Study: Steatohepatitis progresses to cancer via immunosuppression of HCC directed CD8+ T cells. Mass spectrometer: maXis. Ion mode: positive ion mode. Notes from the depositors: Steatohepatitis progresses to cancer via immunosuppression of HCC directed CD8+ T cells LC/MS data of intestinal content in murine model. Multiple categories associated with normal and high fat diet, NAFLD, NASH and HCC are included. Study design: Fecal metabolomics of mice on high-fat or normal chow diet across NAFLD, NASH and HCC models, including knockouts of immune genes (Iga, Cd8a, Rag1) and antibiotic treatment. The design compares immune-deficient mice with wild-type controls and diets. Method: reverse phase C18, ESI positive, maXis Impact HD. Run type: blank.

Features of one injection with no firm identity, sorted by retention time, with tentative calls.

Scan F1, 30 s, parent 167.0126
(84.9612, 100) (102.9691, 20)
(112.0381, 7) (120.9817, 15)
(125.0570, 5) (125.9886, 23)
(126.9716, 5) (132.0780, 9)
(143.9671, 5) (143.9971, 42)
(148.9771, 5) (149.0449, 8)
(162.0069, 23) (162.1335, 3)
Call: Likely inorganic or metal-containing ion. Confidence 0.80.

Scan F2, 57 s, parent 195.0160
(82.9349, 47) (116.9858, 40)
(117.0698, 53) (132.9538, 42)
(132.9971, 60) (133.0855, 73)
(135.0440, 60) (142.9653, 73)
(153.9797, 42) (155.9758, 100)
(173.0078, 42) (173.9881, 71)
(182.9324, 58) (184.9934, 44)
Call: Likely inorganic or metal-containing ion. A better scan would help confirm this. Confidence 0.77.

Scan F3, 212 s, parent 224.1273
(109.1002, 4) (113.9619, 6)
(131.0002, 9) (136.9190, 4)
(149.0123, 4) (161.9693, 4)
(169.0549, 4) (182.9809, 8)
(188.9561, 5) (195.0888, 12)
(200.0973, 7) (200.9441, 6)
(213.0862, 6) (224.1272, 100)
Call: Best ion formula, uncertain: C10H19NNaO3+. This ion alone may not settle the call.

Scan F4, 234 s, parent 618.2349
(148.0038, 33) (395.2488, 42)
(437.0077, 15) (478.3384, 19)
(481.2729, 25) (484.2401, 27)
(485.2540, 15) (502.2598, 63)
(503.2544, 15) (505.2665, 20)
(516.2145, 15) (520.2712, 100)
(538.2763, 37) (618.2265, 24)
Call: C26H45NNaO10S2+; most likely C26H45NO10S2 as [M+Na]+. No structure assigned. Class: Steroids and steroid derivatives. A better scan would help confirm this. Confidence 0.80.
Possible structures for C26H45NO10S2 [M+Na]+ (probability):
0.11 3-Sulfocholyltaurine, CC(CCC(=O)NCCS(=O)(=O)O)C1CCC2C3C(O)CC4CC(OS(=O)(=O)O)CCC4(C)C3CC(O)C12C
0.07 CC(CCC(=O)NCCS(=O)(=O)O)C1CCC2C3C(OS(=O)(=O)O)CC4CC(O)CCC4(C)C3CC(O)C12C
0.82 other
Assigned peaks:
538.2763 C26H45NNaO7S+
520.2712 C26H43NNaO6S+
505.2665 C25H45O6S2+
481.2729 C24H42NaO8+

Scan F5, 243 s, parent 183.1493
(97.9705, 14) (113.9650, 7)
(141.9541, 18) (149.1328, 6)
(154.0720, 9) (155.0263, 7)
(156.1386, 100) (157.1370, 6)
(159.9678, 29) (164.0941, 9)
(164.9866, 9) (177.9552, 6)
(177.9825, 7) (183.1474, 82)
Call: Best ion formula, uncertain: C10H19N2O+. Confidence 0.76.
Assigned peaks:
183.1474 precursor
156.1386 C9H18NO+

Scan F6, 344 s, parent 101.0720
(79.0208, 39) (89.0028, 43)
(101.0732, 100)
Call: Best ion formula, uncertain: C4H9N2O+.

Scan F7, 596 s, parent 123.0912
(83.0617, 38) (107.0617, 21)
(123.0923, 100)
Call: C7H11N2+; most likely C7H10N2 as [M+H]+. No structure assigned. Confidence 0.70.
Possible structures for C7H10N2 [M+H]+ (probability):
0.10 2-Ethyl-3-methylpyrazine, 9CI, CCc1nccnc1C
0.03 2-ethyl-6-methylpyrazine, CCc1cncc(C)n1
0.87 other
Assigned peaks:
123.0923 precursor
107.0617 C6H7N2+
83.0617 C4H7N2+

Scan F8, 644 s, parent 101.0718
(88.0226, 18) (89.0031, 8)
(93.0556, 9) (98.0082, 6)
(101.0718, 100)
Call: C4H9N2O+; most likely C4H8N2O as [M+H]+. No structure assigned.

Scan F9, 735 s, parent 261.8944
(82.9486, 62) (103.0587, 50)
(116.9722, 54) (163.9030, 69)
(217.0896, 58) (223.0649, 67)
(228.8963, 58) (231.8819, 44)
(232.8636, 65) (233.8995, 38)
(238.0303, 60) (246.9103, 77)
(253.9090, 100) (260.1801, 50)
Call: Precursor loses CO to 233.8995, CH2O to 231.8819. No formula scored well. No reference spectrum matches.

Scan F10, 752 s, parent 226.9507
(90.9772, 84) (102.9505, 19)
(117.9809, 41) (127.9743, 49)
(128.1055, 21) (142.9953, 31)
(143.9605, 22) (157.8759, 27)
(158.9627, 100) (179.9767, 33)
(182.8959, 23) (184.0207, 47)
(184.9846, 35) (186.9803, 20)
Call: Likely inorganic or metal-containing ion. A better scan would help confirm this. Confidence 0.77.

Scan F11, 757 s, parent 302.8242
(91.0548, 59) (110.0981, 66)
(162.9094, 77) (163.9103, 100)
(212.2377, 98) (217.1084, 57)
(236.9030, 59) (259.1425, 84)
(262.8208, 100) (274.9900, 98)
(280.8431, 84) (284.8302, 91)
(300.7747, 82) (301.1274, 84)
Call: No formula scored well. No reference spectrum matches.

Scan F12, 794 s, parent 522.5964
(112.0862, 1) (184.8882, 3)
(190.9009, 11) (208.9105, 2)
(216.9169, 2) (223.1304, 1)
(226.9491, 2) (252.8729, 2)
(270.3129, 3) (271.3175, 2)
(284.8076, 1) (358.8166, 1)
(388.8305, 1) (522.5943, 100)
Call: Best ion formula, uncertain: C36H76N+.

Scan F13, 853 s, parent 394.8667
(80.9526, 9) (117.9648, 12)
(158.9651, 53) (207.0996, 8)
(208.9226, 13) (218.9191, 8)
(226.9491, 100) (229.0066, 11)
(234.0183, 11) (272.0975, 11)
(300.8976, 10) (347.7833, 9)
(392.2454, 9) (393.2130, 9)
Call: Likely inorganic or metal-containing ion. A better scan would help confirm this. Confidence 0.78.

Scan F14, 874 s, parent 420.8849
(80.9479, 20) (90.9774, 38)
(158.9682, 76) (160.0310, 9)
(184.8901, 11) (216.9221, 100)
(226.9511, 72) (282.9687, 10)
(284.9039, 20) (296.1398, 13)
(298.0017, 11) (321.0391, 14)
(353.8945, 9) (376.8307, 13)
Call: Likely inorganic or metal-containing ion. Confidence 0.80.

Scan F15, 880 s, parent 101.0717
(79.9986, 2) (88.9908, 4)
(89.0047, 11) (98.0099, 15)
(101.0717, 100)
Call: Composition C4H9N2O+; not identified further. A better scan would help confirm this.
